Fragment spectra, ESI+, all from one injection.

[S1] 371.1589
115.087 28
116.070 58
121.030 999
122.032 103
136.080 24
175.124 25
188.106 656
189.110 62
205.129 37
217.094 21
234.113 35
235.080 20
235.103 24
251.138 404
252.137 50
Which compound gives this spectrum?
Best ion formula, uncertain: C20H23N2O5+. A better scan would help confirm this. Retention time: 3.4 min.

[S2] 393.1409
115.088 41
116.070 55 C5H10NO2+
121.031 305
121.063 27
123.043 24
133.098 36
144.018 41
144.045 480 C9H6NO+
145.048 32
147.056 26
157.098 25
159.040 25
185.077 25
189.105 30
206.116 30
210.155 96
211.152 25
217.101 58 C17H13+
227.116 999 C12H16N2NaO+
228.104 173
229.095 36
235.106 142
236.092 40 C12H14NO4+
253.119 42
257.090 35
273.099 26
273.125 37
273.155 31
273.184 51
345.194 35
347.101 34
349.156 26
355.197 26
383.135 49
384.120 32
393.139 707 C20H22N2NaO5+ (precursor)
What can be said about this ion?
Best ion formula, uncertain: C20H22N2NaO5+. This ion alone may not settle the call. Estimated probability 0.61. Retention time: 3.5 min.

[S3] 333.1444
136.078 21
147.078 26
187.089 25
199.085 25
210.092 89 C14H12NO+
211.093 40
212.105 67
213.108 43
214.106 29
225.077 21
227.086 116
227.118 221 C14H15N2O+
228.115 42
237.098 28
238.087 59 C15H12NO2+
239.083 40 C14H11N2O2+
240.089 112
241.095 52
242.108 42
254.097 23
255.113 999 C15H15N2O2+
256.117 206
257.094 27
257.123 46
266.084 26
268.085 54
283.108 76 C16H15N2O3+
289.118 21
301.109 60
302.114 20
What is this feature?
Ion C17H21N2O5+, likely [M+H]+ of C17H20N2O5; structure open. Estimated probability 0.87. Retention time: 3.6 min.

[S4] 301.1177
144.083 44
162.068 38
166.051 47 C8H8NO3+
170.087 64
183.103 57
184.107 69
185.072 49 C11H9N2O+
185.101 45
197.073 92
198.056 43
198.083 176
199.076 49 C13H11O2+
201.113 44
210.092 72 C14H12NO+
211.083 73
212.068 54
212.097 266
213.101 361 C13H13N2O+
214.101 80
216.118 44
222.066 49
225.067 99 C13H9N2O2+
226.075 658
227.084 183
227.115 167
228.100 38
229.101 128
237.095 45
240.089 385
241.096 999 C14H13N2O2+
242.099 177
255.115 234
256.115 117
268.074 74
283.097 78
284.114 52
Identity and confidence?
Ion C16H17N2O4+, likely [M+H]+ of C16H16N2O4; structure open. Estimated probability 0.74. Retention time: 3.7 min.

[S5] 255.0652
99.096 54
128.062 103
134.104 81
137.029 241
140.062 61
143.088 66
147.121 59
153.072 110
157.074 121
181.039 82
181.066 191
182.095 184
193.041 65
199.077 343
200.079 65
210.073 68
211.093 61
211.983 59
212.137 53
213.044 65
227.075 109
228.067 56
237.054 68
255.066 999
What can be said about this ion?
Ion C15H11O4+, likely [M+H]+ of C15H10O4; structure open. Retention time: 3.8 min.

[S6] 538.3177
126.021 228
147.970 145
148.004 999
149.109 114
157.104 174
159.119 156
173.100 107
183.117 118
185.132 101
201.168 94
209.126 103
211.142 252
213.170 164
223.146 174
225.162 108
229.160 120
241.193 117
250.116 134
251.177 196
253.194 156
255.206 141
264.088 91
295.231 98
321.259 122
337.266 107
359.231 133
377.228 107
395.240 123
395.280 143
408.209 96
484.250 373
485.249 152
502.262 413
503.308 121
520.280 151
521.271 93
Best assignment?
Ion formula C29H48NO6S+; adduct and structure open. A better scan would help confirm this. Retention time: 3.8 min.

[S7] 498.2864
121.104 126
126.025 999
143.089 201 C8H15S+
145.101 241 C11H13+
157.103 261 C9H17S+
159.119 324
161.137 280
171.115 127
187.151 173 C11H23S+
197.132 300 C15H17+
199.155 290
208.064 937 C7H14NO4S+
209.067 243
209.133 358 C16H17+
211.152 238 C13H23S+
213.162 467 C16H21+
215.180 132 C16H23+
225.162 214
227.141 273 C16H19O+
227.181 217 C14H27S+
228.184 138
235.149 139 C18H19+
239.181 142 C15H27S+
241.198 236 C15H29S+
243.172 148
245.188 128 C17H25O+
309.258 134
319.243 250
320.245 127 C16H34NO5+
337.252 749 C24H33O+
338.251 259
353.246 154 C24H33O2+
460.248 151
461.234 131
462.264 898 C26H40NO4S+
463.276 278
Best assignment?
Ion formula C26H44NO6S+; adduct and structure open. Class: Steroids and steroid derivatives. Estimated probability 0.98. Retention time: 3.8 min.

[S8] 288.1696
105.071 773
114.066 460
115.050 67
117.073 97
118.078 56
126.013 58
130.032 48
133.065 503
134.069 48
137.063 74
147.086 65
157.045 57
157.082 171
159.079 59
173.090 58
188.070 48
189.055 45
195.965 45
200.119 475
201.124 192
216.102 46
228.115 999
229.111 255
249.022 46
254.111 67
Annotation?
Tentative formulas, best first: C16H22N3O2+ (68% of fragment height). If right, neutral C16H21N3O2, [M+H]+. If C16H22N3O2+: fragments: 216.102 C13H14NO2+, 200.119 C12H14N3+, 188.070 C11H10NO2+, 159.079 C11H11O+, 133.065 C9H9O+, 115.050 C4H7N2O2+, 114.066 C4H8N3O+, 105.071 C8H9+. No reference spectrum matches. Retention time: 3.9 min.

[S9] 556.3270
126.023 372
143.089 111 C8H15S+
145.100 94 C11H13+
155.087 83
157.104 149 C9H17S+
159.121 179 C9H19S+
169.102 129 C13H13+
171.120 74 C10H19S+
183.117 91 C14H15+
195.118 125 C12H19S+
197.132 105 C15H17+
199.152 141 C12H23S+
209.135 186 C13H21S+
211.146 174 C16H19+
213.164 76 C16H21+
223.145 192
225.164 125 C17H21+
236.055 108 C11H10NO5+
237.163 74 C18H21+
239.179 129 C18H23+
248.088 77
249.160 88
251.179 999 C19H23+
252.181 278
253.191 76
269.191 98 C19H25O+
277.197 72
279.212 159
319.241 124
337.246 85
347.273 77 C26H35+
375.255 111
393.276 73 C27H37O2+
500.282 138
518.294 91
519.291 76
Which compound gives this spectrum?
Ion formula C29H50NO7S+; adduct and structure open. A better scan would help confirm this. Estimated probability 0.94. Retention time: 4.0 min.

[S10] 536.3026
126.022 471 C2H8NO3S+
131.089 150 C7H15S+
145.105 129 C8H17S+
148.006 205 C4H6NO3S+
155.084 145 C12H11+
157.102 290 C12H13+
159.116 171 C12H15+
169.102 209
171.118 192
173.138 135
181.103 178 C11H17S+
183.118 227
185.131 120 C14H17+
187.146 145
195.116 166 C15H15+
197.130 201
199.147 158 C15H19+
209.134 282 C13H21S+
211.148 230 C16H19+
213.166 125 C13H25S+
223.141 148
236.060 187 C8H14NO5S+
248.092 125 C13H14NO4+
249.165 133
251.180 999 C19H23+
252.185 227
253.198 183 C16H29S+
279.207 242
293.224 120 C22H29+
319.236 119
347.271 123 C26H35+
375.252 128 C23H35O4+
393.274 160
500.283 120 C29H42NO4S+
518.259 118
518.299 163
Annotation?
Best ion formula, uncertain: C29H46NO6S+. A better scan would help confirm this. Estimated probability 0.76. Retention time: 4.0 min.

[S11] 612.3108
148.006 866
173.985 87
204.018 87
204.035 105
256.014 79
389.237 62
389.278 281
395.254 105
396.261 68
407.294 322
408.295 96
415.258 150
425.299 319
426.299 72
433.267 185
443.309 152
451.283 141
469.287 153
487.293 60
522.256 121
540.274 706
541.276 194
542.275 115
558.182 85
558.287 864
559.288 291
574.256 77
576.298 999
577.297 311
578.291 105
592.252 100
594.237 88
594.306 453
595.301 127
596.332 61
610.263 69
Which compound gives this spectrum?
Tentative formulas, best first: C27H51NO12P+ (93% of fragment height). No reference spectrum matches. Retention time: 4.0 min.

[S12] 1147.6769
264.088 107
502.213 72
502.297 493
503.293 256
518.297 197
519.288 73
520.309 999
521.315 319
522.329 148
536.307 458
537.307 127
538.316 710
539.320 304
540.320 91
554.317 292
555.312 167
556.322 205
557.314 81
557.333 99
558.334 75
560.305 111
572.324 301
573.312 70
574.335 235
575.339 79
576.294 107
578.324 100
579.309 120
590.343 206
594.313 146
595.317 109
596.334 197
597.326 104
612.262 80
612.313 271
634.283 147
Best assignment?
Best ion formula, uncertain: C58H103N2O16S2+. Some main peaks are unassigned, so the spectrum may be mixed. Retention time: 4.1 min.

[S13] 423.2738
119.089 141
145.101 310 C11H13+
157.100 134 C12H13+
159.118 109 C12H15+
161.097 128
170.065 278
171.121 107
181.102 127 C14H13+
185.135 103
207.119 96
211.150 136
213.132 131
221.133 96 C17H17+
225.157 109
227.119 111
229.157 190 C16H21O+
231.121 120 C11H19O5+
243.133 170
251.142 108
263.169 98
265.153 107
267.176 98
269.138 142 C14H21O5+
287.167 95
309.214 101
323.243 126 C16H35O6+
327.231 102 C22H31O2+
333.216 182
334.220 102
341.239 184
351.232 701 C24H31O2+
352.238 192
369.242 999 C24H33O3+
370.229 155
371.249 122
387.260 105
Which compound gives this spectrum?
Ion C24H39O6+, likely [M+H]+ of C24H38O6; structure open. Class: Steroids and steroid derivatives. Estimated probability 0.78. Retention time: 4.1 min.
Candidates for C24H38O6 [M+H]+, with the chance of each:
  CC(CCC(=O)O)C1CCC2C3C(O)CC4CC(O)CCC4(C)C3C(=O)C(O)C12C 0.15
  CC(CCC(=O)O)C1CCC2C3C(=O)C(O)C4CC(O)CCC4(C)C3CC(O)C12C 0.07
  CC(CCC(=O)O)C1CCC2C3C(O)CC4CC(O)CCC4(C)C3C(O)C(=O)C12C 0.05
  other 0.73

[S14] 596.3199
148.006 999 C4H6NO3S+
149.005 54
150.000 61
173.984 87 C3H5NNaO4S+
204.030 126
391.288 56 C21H43O4S+
407.293 127
415.254 57
417.275 59
425.300 98 C26H42NaO3+
426.286 64
433.258 44
451.278 74
452.296 42
469.305 46
522.247 55 C25H41NNaO7S+
524.280 244
525.283 64
540.277 148
541.280 54
542.211 62
542.288 601
543.295 229
544.293 50
558.274 155
559.283 73
560.303 217
561.291 57
576.235 48
576.292 199
577.300 101
578.316 114 C29H49NNaO7S+
579.253 48
579.309 57
594.299 109
596.325 57 C29H51NNaO8S+ (precursor)
Identity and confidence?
Tentatively CC(CCC(O)C(C)C(=O)NCCS(=O)(=O)O)C1CCC2C3C(O)CC4CC(O)CCC4(C)C3CC(O)C12C or a related isomer (C29H51NO8S, [M+Na]+). Estimated probability 0.52. Retention time: 4.2 min.
Candidates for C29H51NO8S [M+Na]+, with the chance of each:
  CC(CCC(O)C(C)C(=O)NCCS(=O)(=O)O)C1CCC2C3C(O)CC4CC(O)CCC4(C)C3CC(O)C12C 0.26
  CC(CCC(O)C(C)C(=O)NCCS(=O)(=O)O)C1CCC2C3CC(O)C4CC(O)CCC4(C)C3CC(O)C12C (in silico) 0.04
  other 0.70

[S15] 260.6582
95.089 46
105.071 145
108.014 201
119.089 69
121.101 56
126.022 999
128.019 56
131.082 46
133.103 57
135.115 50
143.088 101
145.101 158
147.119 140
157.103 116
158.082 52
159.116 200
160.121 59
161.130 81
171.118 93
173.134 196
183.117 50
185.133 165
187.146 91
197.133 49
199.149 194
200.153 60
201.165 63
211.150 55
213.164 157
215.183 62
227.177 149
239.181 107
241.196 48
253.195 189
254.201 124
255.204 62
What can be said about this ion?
No formula scored well. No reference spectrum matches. Retention time: 4.3 min.

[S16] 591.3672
126.023 209 C2H8NO3S+
147.118 57
159.120 71 C9H19S+
171.117 48 C13H15+
199.149 66 C15H19+
201.166 62 C12H25S+
213.163 79 C16H21+
215.181 48
225.165 62 C17H21+
227.178 55 C17H23+
236.059 314 C8H14NO5S+
239.181 56 C15H27S+
241.192 62 C13H25N2O2+
248.098 71
253.193 471 C19H25+
254.195 83
255.204 66
264.092 115
267.177 48 C16H27OS+
281.222 95 C16H29N2O2+
321.257 269
322.260 82
339.268 62
349.284 109 C21H37N2O2+
377.284 245
378.286 77
392.192 52
395.289 118 C22H39N2O4+
502.296 771 C29H44NO4S+
503.300 247
504.294 85 C25H46NO7S+
520.308 999 C29H46NO5S+
521.312 355
522.312 109
538.316 118 C29H48NO6S+
576.268 83
Annotation?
[M+NH4]+ of C29H51NO8S; best candidate, uncertain: CC(CCC(O)C(C)C(=O)NCCS(=O)(=O)O)C1CCC2C3C(O)CC4CC(O)CCC4(C)C3CC(O)C12C. Class: Steroids and steroid derivatives. Estimated probability 0.58. Retention time: 4.3 min.
Candidates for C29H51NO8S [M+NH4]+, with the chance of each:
  CC(CCC(O)C(C)C(=O)NCCS(=O)(=O)O)C1CCC2C3C(O)CC4CC(O)CCC4(C)C3CC(O)C12C 0.58
  other 0.42

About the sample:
Source given for the study: animalia
Instrument: maXis
Preparation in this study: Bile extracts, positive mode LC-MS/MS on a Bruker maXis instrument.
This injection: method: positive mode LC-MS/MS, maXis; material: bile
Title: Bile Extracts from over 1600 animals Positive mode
